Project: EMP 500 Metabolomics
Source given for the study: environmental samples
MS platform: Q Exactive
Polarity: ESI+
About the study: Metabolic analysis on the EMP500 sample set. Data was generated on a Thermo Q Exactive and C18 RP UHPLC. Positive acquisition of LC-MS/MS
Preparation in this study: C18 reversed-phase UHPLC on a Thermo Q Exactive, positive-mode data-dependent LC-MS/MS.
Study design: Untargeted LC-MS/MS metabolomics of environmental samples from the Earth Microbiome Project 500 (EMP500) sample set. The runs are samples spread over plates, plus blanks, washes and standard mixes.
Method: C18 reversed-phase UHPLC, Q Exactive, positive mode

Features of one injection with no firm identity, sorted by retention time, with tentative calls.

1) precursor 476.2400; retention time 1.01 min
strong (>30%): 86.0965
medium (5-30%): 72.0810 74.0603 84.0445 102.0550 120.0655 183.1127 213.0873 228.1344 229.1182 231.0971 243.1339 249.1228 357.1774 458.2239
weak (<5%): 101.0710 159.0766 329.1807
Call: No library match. No confident formula. Fragments with one fitting formula: 120.0655 C4H10NO3+, 102.0550 C4H8NO2+, 86.0965 C5H12N+, 84.0445 C4H6NO+, 74.0603 C3H8NO+, 72.0810 C4H10N+.

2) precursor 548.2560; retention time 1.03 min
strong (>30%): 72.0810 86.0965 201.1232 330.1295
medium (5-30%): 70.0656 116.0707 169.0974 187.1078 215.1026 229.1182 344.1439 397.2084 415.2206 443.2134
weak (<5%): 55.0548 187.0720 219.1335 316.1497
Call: Best ion formula, uncertain: C22H38N5O11+. Estimated probability 0.65.
Structure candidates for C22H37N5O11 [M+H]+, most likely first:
- 10% CC(C)CC(NC(=O)C(CC(=O)O)NC(=O)C(CC(=O)O)NC(=O)C(N)C(C)C)C(=O)NC(CO)C(=O)O (in silico)
- 7% CC(C)CC(NC(=O)C(N)CC(=O)O)C(=O)NC(C(=O)NC(CC(=O)O)C(=O)NC(CO)C(=O)O)C(C)C
- 3% CC(C)C(N)C(=O)NC(CC(=O)O)C(=O)NC(C(=O)NC(CC(=O)O)C(=O)NC(C(=O)O)C(C)C)C(C)O
- 80% something else
Peaks:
- 55.0548 C4H7+
- 70.0656 C4H8N+
- 72.0810 C4H10N+
- 86.0965 C5H12N+
- 116.0707 C5H10NO2+
- 169.0974 C8H13N2O2+
- 187.0720 C7H11N2O4+
- 187.1078 C8H15N2O3+
- 201.1232 C9H17N2O3+
- 215.1026 C9H15N2O4+
- 219.1335 C9H19N2O4+
- 229.1182 C10H17N2O4+
- 316.1497 C13H22N3O6+
- 330.1295 C13H20N3O7+
- 344.1439 C14H22N3O7+
- 443.2134 C19H31N4O8+ loss of C3H7NO3

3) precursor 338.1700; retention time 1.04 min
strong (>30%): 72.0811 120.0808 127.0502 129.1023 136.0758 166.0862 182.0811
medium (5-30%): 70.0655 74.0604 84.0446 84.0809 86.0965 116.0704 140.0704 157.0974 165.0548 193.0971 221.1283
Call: [M+H]+ of C16H23N3O5; a weak lead is Val-Gly-Tyr, CC(C)C(N)C(=O)NCC(=O)NC(Cc1ccc(O)cc1)C(=O)O or something close to it. Estimated probability 0.52.
Structure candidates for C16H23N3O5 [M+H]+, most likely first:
- 34% Val-Gly-Tyr, CC(C)C(N)C(=O)NCC(=O)NC(Cc1ccc(O)cc1)C(=O)O
- 8% Gly-Val-Tyr, CC(C)C(NC(=O)CN)C(=O)NC(Cc1ccc(O)cc1)C(=O)O
- 58% something else
Peaks:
- 70.0655 C4H8N+
- 72.0811 C4H10N+
- 74.0604 C3H8NO+
- 84.0446 C4H6NO+
- 84.0809 C5H10N+
- 86.0965 C5H12N+
- 116.0704 C5H10NO2+
- 120.0808 C8H10N+
- 127.0502 C5H7N2O2+
- 129.1023 C6H13N2O+
- 136.0758 C8H10NO+
- 140.0704 C7H10NO2+ loss of C9H14N2O3
- 157.0974 C7H13N2O2+ loss of C9H11NO3
- 165.0548 C9H9O3+ loss of C7H15N3O2
- 166.0862 C9H12NO2+ loss of C7H12N2O3
- 182.0811 C9H12NO3+ loss of C7H12N2O2
- 193.0971 C10H13N2O2+ loss of C6H11NO3
- 221.1283 C12H17N2O2+ loss of C4H7NO3

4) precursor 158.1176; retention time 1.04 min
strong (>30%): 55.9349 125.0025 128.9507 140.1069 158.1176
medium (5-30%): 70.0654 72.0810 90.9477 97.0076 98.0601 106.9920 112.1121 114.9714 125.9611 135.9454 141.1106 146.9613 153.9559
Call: Ion formula C8H16NO2+; adduct and structure open. Much of the strong signal is not assigned to this ion.

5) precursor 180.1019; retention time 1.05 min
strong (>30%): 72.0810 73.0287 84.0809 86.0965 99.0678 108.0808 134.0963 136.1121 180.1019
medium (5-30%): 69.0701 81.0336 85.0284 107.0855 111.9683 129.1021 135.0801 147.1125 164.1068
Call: Likely formula C10H13NO2 ([M+H]+, ion C10H14NO2+). Estimated probability 0.76.
Peaks:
- 69.0701 C5H9+ loss of C5H5NO2
- 72.0810 C4H10N+ loss of C6H4O2
- 73.0287 C3H5O2+ loss of C7H9N
- 81.0336 C5H5O+ loss of C5H9NO
- 84.0809 C5H10N+ loss of C5H4O2
- 85.0284 C4H5O2+ loss of C6H9N
- 107.0855 C8H11+ loss of C2H3NO2
- 108.0808 C7H10N+ loss of C3H4O2
- 134.0963 C9H12N+ loss of CH2O2
- 135.0801 C9H11O+ loss of CH3NO
- 136.1121 C9H14N+ loss of CO2
- 180.1019 precursor

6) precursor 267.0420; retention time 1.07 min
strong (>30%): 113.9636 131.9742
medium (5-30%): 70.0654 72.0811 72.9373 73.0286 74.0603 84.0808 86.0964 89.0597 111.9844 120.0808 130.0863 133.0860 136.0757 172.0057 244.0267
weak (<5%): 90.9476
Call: Probably not a sample metabolite as such: iron adduct ion, FeC10H15N2O3+. Estimated probability 0.75.

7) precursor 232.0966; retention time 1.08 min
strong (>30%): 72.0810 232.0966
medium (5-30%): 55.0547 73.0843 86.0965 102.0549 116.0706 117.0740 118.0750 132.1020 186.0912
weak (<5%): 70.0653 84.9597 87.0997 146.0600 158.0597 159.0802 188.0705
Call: Ion formula C13H14NO3+; adduct and structure open.

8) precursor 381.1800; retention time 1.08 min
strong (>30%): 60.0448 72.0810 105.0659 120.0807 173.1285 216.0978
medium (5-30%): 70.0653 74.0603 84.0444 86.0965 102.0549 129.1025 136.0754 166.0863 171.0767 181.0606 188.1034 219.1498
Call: Likely formula C22H24N2O4 ([M+H]+, ion C22H25N2O4+). A better scan would help confirm this. Estimated probability 0.72.
Structure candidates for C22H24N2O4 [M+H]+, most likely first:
- 18% Cc1cccc(NC(=O)c2ccccc2NC(=O)C2CCCCC2C(=O)O)c1
- 9% Cc1ccc(NC(=O)c2ccc(NC(=O)C3CCCCC3C(=O)O)cc2)cc1
- 7% Cc1ccc(NC(=O)c2ccccc2NC(=O)C2CCCCC2C(=O)O)cc1
- 66% something else
Peaks:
- 60.0448 C2H6NO+
- 70.0653 C4H8N+
- 72.0810 C4H10N+
- 74.0603 C3H8NO+
- 84.0444 C4H6NO+
- 86.0965 C5H12N+
- 102.0549 C4H8NO2+
- 105.0659 C3H9N2O2+
- 120.0807 C8H10N+
- 129.1025 C6H13N2O+
- 136.0754 C8H10NO+
- 166.0863 C9H12NO2+
- 171.0767 C7H11N2O3+
- 173.1285 C8H17N2O2+
- 181.0606 C8H9N2O3+
- 219.1498 C13H19N2O+ loss of C9H6O3

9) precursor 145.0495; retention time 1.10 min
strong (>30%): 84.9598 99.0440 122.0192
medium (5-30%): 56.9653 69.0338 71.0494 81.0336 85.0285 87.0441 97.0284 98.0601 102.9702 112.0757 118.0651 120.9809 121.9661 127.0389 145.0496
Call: Best ion formula, uncertain: C6H9O4+. Much of the strong signal is not assigned to this ion.

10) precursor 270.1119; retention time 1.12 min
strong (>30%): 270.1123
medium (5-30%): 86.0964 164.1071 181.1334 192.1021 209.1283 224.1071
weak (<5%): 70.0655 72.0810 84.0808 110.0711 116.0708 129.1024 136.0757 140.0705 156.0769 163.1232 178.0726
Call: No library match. No confident formula. Mass differences fit CH2O2 to 224.1071. Fragments with one fitting formula: 164.1071 C10H14NO+, 163.1232 C10H15N2+, 136.0757 C8H10NO+, 129.1024 C6H13N2O+, 116.0708 C5H10NO2+, 110.0711 C5H8N3+, 86.0964 C5H12N+, 84.0808 C5H10N+, 72.0810 C4H10N+, 70.0655 C4H8N+.

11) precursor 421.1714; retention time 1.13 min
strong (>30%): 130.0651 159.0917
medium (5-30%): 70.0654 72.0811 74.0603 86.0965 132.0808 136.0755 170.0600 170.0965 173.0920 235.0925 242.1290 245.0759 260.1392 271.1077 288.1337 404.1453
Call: [M+H]+ of C19H24N4O7; a weak lead is CC(O)C(NC(=O)C(N)Cc1c[nH]c2ccccc12)C(=O)NC(CC(=O)O)C(=O)O or something close to it. Estimated probability 0.69.
Structure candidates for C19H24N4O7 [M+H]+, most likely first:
- 69% CC(O)C(NC(=O)C(N)Cc1c[nH]c2ccccc12)C(=O)NC(CC(=O)O)C(=O)O
- 31% something else
Peaks:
- 70.0654 C4H8N+
- 72.0811 C4H10N+
- 74.0603 C3H8NO+
- 86.0965 C5H12N+
- 130.0651 C9H8N+
- 132.0808 C9H10N+
- 136.0755 C8H10NO+
- 159.0917 C10H11N2+
- 170.0600 C11H8NO+
- 170.0965 C12H12N+
- 173.0920 C7H13N2O3+
- 235.0925 C8H15N2O6+ loss of C11H10N2O
- 242.1290 C14H16N3O+ loss of C5H9NO6
- 245.0759 C9H13N2O6+ loss of C10H12N2O
- 260.1392 C14H18N3O2+ loss of C5H7NO5
- 271.1077 C15H15N2O3+ loss of C4H10N2O4
- 288.1337 C15H18N3O3+ loss of C4H7NO4
- 404.1453 C19H22N3O7+ loss of NH3

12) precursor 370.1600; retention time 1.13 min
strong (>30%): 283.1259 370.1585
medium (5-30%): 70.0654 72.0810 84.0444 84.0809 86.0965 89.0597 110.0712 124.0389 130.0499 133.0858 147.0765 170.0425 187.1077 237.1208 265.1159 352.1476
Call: Best ion formula, uncertain: C14H25N3NaO7+. Estimated probability 0.72.
Peaks:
- 70.0654 C4H8N+
- 72.0810 C4H10N+
- 84.0444 C4H6NO+
- 84.0809 C5H10N+
- 86.0965 C5H12N+
- 89.0597 C4H9O2+
- 110.0712 C5H8N3+
- 124.0389 C6H6NO2+
- 130.0499 C5H8NO3+
- 133.0858 C6H13O3+
- 147.0765 C5H11N2O3+
- 170.0425 C5H9NNaO4+
- 187.1077 C8H15N2O3+ loss of C6H10NNaO4
- 237.1208 C10H18N2NaO3+ loss of C4H7NO4
- 265.1159 C11H18N2NaO4+ loss of C3H7NO3
- 283.1259 C11H20N2NaO5+ loss of C3H5NO2
- 352.1476 C14H23N3NaO6+ loss of H2O
- 370.1585 precursor

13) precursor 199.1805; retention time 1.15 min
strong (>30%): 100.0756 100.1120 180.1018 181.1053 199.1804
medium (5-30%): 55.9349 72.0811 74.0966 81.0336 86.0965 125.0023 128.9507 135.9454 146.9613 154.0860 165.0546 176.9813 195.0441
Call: Likely formula C11H22N2O ([M+H]+, ion C11H23N2O+). Class: Organic carbonic acids and derivatives. A better scan would help confirm this. Estimated probability 0.74.
Structure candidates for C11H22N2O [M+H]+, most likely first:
- 23% 3-cyclohexyl-1,1-diethylurea, CCN(CC)C(=O)NC1CCCCC1
- 3% 3-(cyclopentylmethyl)-1,1-diethylurea, CCN(CC)C(=O)NCC1CCCC1
- 74% something else
Peaks:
- 72.0811 C4H10N+ loss of C7H13NO
- 74.0966 C4H12N+ loss of C7H11NO
- 81.0336 C5H5O+ loss of C6H18N2
- 86.0965 C5H12N+ loss of C6H11NO
- 100.0756 C5H10NO+ loss of C6H13N
- 100.1120 C6H14N+ loss of C5H9NO
- 199.1804 precursor

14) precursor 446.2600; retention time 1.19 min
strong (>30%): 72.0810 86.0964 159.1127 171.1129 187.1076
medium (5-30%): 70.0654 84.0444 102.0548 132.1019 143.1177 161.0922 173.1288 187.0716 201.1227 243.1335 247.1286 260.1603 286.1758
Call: Likely formula C19H35N5O7 ([M+H]+, ion C19H36N5O7+). Estimated probability 0.84.
Peaks:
- 70.0654 C4H8N+
- 72.0810 C4H10N+
- 84.0444 C4H6NO+
- 86.0964 C5H12N+
- 102.0548 C4H8NO2+
- 132.1019 C6H14NO2+
- 143.1177 C7H15N2O+
- 159.1127 C7H15N2O2+
- 161.0922 C6H13N2O3+
- 171.1129 C8H15N2O2+
- 173.1288 C8H17N2O2+
- 187.0716 C7H11N2O4+
- 187.1076 C8H15N2O3+
- 201.1227 C9H17N2O3+
- 243.1335 C11H19N2O4+
- 247.1286 C10H19N2O5+ loss of C9H17N3O2
- 260.1603 C11H22N3O4+ loss of C8H14N2O3
- 286.1758 C13H24N3O4+ loss of C6H12N2O3

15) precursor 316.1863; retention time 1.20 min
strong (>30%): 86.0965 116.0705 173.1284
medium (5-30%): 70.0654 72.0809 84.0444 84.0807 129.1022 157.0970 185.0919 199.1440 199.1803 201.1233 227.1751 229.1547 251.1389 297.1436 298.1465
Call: [M+H]+ of C14H25N3O5; a weak lead is Ser-Leu-Pro, CC(C)CC(NC(=O)C(N)CO)C(=O)N1CCCC1C(=O)O or something close to it. Estimated probability 0.52.
Structure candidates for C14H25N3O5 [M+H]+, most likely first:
- 17% Ser-Ile-Pro, CCC(C)C(NC(=O)C(N)CO)C(=O)N1CCCC1C(=O)O
- 5% Ser-Leu-Pro, CC(C)CC(NC(=O)C(N)CO)C(=O)N1CCCC1C(=O)O
- 5% Ile-Ser-Pro, CCC(C)C(N)C(=O)NC(CO)C(=O)N1CCCC1C(=O)O
- 73% something else
Peaks:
- 70.0654 C4H8N+
- 72.0809 C4H10N+
- 84.0444 C4H6NO+
- 84.0807 C5H10N+
- 86.0965 C5H12N+
- 116.0705 C5H10NO2+
- 129.1022 C6H13N2O+ loss of C8H13NO4
- 157.0970 C7H13N2O2+ loss of C7H13NO3
- 173.1284 C8H17N2O2+ loss of C6H9NO3
- 185.0919 C8H13N2O3+ loss of C6H13NO2
- 199.1440 C10H19N2O2+ loss of C4H7NO3
- 199.1803 C11H23N2O+ loss of C3H3NO4
- 201.1233 C9H17N2O3+ loss of C5H9NO2
- 227.1751 C12H23N2O2+ loss of C2H3NO3
- 229.1547 C11H21N2O3+ loss of C3H5NO2
- 251.1389 C13H19N2O3+ loss of CH7NO2

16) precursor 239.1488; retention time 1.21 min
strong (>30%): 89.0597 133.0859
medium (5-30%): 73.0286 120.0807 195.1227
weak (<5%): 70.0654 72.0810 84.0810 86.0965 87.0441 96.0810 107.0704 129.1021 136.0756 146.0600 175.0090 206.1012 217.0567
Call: [M+H]+ of C10H22O6, probably pentaethylene glycol, OCCOCCOCCOCCOCCO. Estimated probability 0.77.
Structure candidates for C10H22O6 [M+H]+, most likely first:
- 77% pentaethylene glycol, OCCOCCOCCOCCOCCO
- 23% something else
Peaks:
- 73.0286 C3H5O2+ loss of C7H18O4
- 89.0597 C4H9O2+ from *CCOCCO
- 133.0859 C6H13O3+ from *CCOCCOCCO
- 195.1227 C8H19O5+ loss of C2H4O

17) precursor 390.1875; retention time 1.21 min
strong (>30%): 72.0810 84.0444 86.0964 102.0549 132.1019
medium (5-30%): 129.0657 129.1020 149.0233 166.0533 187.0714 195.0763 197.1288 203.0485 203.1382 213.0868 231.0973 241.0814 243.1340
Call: [M+H]+ of C16H27N3O8; a weak lead is Glu-Glu-Ile, CCC(C)C(NC(=O)C(CCC(=O)O)NC(=O)C(N)CCC(=O)O)C(=O)O or something close to it. Estimated probability 0.51.
Structure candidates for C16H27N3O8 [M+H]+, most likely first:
- 11% Glu-Glu-Ile, CCC(C)C(NC(=O)C(CCC(=O)O)NC(=O)C(N)CCC(=O)O)C(=O)O
- 8% Glu-Glu-Leu, CC(C)CC(NC(=O)C(CCC(=O)O)NC(=O)C(N)CCC(=O)O)C(=O)O
- 81% something else
Peaks:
- 72.0810 C4H10N+
- 84.0444 C4H6NO+
- 86.0964 C5H12N+
- 102.0549 C4H8NO2+
- 129.0657 C5H9N2O2+
- 129.1020 C6H13N2O+
- 132.1019 C6H14NO2+
- 149.0233 C8H5O3+
- 166.0533 C11H6N2+•
- 187.0714 C7H11N2O4+
- 195.0763 C9H11N2O3+ loss of C7H17NO5
- 197.1288 C10H17N2O2+ loss of C6H11NO6
- 203.1382 C9H19N2O3+ loss of C7H9NO5
- 213.0868 C9H13N2O4+ loss of C7H15NO4
- 231.0973 C9H15N2O5+ loss of C7H13NO3
- 241.0814 C10H13N2O5+ loss of C6H15NO3
- 243.1340 C11H19N2O4+ loss of C5H9NO4

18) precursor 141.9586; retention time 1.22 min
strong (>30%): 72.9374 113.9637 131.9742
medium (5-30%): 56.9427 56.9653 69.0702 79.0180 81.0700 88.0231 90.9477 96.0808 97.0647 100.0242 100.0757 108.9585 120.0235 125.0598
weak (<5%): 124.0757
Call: Likely inorganic or metal-containing ion. Estimated probability 0.80.

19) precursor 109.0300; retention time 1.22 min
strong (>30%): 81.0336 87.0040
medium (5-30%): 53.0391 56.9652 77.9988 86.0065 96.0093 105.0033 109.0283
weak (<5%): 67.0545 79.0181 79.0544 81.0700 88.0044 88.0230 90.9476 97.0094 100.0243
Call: Likely formula C6H4O2 ([M+H]+, ion C6H5O2+).

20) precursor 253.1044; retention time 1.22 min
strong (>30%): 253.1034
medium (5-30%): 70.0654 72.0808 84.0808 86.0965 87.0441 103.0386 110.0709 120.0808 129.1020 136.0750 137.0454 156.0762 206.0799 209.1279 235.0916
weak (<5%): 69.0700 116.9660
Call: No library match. Tentative formulas, best first: C9H13N6O3+, score 0.88. If right, neutral C9H12N6O3, [M+H]+. Under C9H13N6O3+: peaks explained: 156.0762 C6H10N3O2+, 137.0454 C5H5N4O+, 129.1020 C6H13N2O+, 110.0709 C5H8N3+, 103.0386 C4H7O3+, 87.0441 C4H7O2+, 84.0808 C5H10N+, 72.0808 C4H10N+, 70.0654 C4H8N+, 69.0700 C5H9+.

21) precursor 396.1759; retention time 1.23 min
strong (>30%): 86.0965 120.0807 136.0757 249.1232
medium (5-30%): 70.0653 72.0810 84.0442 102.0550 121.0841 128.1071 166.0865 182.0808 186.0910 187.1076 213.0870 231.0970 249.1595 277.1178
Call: [M+H]+ of C18H25N3O7; a weak lead is Phe-Glu-Thr, CC(O)C(NC(=O)C(CCC(=O)O)NC(=O)C(N)Cc1ccccc1)C(=O)O or something close to it. Estimated probability 0.52.
Structure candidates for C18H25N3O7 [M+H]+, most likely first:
- 40% Phe-Glu-Thr, CC(O)C(NC(=O)C(CCC(=O)O)NC(=O)C(N)Cc1ccccc1)C(=O)O
- 20% Glu-Phe-Thr, CC(O)C(NC(=O)C(Cc1ccccc1)NC(=O)C(N)CCC(=O)O)C(=O)O
- 40% something else
Peaks:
- 70.0653 C4H8N+
- 72.0810 C4H10N+
- 84.0442 C4H6NO+
- 86.0965 C5H12N+
- 102.0550 C4H8NO2+
- 120.0807 C8H10N+
- 128.1071 C7H14NO+
- 136.0757 C8H10NO+
- 166.0865 C9H12NO2+
- 182.0808 C9H12NO3+
- 186.0910 C12H12NO+
- 187.1076 C8H15N2O3+
- 213.0870 C9H13N2O4+ loss of C9H13NO3
- 231.0970 C9H15N2O5+ loss of C9H11NO2
- 249.1232 C13H17N2O3+ loss of C5H9NO4
- 249.1595 C14H21N2O2+ loss of C4H5NO5
- 277.1178 C14H17N2O4+ loss of C4H9NO3

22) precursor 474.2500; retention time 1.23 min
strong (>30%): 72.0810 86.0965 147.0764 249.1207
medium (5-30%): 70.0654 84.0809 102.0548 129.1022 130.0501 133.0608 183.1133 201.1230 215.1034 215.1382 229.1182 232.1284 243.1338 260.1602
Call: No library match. No confident formula. Fragments with one fitting formula: 147.0764 C5H11N2O3+, 130.0501 C5H8NO3+, 129.1022 C6H13N2O+, 102.0548 C4H8NO2+, 86.0965 C5H12N+, 84.0809 C5H10N+, 72.0810 C4H10N+, 70.0654 C4H8N+.

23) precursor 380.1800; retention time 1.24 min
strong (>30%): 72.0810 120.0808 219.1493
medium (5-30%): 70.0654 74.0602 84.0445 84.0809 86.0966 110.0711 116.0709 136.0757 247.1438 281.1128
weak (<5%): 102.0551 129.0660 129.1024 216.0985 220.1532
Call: [M+H]+ of C18H25N3O6; a weak lead is Val-Phe-Asp, CC(C)C(N)C(=O)NC(Cc1ccccc1)C(=O)NC(CC(=O)O)C(=O)O or something close to it. Estimated probability 0.62.
Structure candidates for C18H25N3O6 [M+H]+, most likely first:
- 62% Val-Phe-Asp, CC(C)C(N)C(=O)NC(Cc1ccccc1)C(=O)NC(CC(=O)O)C(=O)O
- 38% something else
Peaks:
- 70.0654 C4H8N+
- 72.0810 C4H10N+
- 74.0602 C3H8NO+
- 84.0445 C4H6NO+
- 84.0809 C5H10N+
- 86.0966 C5H12N+
- 110.0711 C5H8N3+
- 116.0709 C5H10NO2+
- 120.0808 C8H10N+
- 129.1024 C6H13N2O+
- 136.0757 C8H10NO+
- 216.0985 C8H14N3O4+ loss of C10H12O2
- 219.1493 C13H19N2O+ loss of C5H7NO5
- 247.1438 C14H19N2O2+ loss of C4H7NO4
- 281.1128 C13H17N2O5+ loss of C5H9NO

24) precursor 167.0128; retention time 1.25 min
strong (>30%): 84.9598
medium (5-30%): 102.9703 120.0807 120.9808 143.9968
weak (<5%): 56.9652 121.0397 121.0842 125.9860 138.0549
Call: Probably not a sample metabolite as such: calcium adduct ion, CaC5H7N2O2+. Estimated probability 0.86.

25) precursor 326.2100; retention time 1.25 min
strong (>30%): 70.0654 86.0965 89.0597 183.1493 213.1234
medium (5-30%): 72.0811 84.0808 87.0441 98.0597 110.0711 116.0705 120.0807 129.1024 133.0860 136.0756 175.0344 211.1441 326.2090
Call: Likely formula C16H27N3O4 ([M+H]+, ion C16H28N3O4+). Estimated probability 0.74.
Structure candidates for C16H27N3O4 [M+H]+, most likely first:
- 18% Ile-Pro-Pro, CCC(C)C(N)C(=O)N1CCCC1C(=O)N1CCCC1C(=O)O
- 11% Leu-Pro-Pro, CC(C)CC(N)C(=O)N1CCCC1C(=O)N1CCCC1C(=O)O
- 71% something else
Peaks:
- 70.0654 C4H8N+
- 72.0811 C4H10N+
- 84.0808 C5H10N+
- 86.0965 C5H12N+
- 87.0441 C4H7O2+
- 98.0597 C5H8NO+
- 110.0711 C5H8N3+
- 116.0705 C5H10NO2+
- 120.0807 C8H10N+
- 129.1024 C6H13N2O+ loss of C10H15NO3
- 136.0756 C8H10NO+ loss of C8H18N2O3
- 183.1493 C10H19N2O+ loss of C6H9NO3
- 211.1441 C11H19N2O2+ loss of C5H9NO2
- 213.1234 C10H17N2O3+ loss of C6H11NO
- 326.2090 precursor
